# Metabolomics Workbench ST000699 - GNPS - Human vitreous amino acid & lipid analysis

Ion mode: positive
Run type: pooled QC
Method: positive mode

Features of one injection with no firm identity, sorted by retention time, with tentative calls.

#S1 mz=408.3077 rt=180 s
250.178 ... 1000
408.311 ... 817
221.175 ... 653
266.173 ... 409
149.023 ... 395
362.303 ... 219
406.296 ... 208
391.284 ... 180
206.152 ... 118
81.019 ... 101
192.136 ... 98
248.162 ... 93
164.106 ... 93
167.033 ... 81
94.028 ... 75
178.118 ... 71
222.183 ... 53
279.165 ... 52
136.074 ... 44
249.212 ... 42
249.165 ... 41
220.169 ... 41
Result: Best ion formula, uncertain: C24H42NO4+. A better scan would help confirm this.

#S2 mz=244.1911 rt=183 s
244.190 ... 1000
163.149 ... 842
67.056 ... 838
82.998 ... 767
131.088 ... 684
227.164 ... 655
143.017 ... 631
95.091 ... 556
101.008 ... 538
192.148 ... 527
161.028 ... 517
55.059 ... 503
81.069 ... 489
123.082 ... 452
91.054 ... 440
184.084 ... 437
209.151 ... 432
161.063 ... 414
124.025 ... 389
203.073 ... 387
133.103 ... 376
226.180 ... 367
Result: Ion formula C13H26NO3+; adduct and structure open. Some main peaks are unassigned, so the spectrum may be mixed.

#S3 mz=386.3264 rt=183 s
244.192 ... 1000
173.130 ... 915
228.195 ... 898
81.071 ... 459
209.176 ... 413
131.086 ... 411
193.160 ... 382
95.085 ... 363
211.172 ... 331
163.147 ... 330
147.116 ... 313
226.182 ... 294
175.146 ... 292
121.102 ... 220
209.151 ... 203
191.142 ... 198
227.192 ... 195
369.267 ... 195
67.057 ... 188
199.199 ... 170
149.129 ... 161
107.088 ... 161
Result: Best ion formula, uncertain: C22H44NO4+. A better scan would help confirm this.
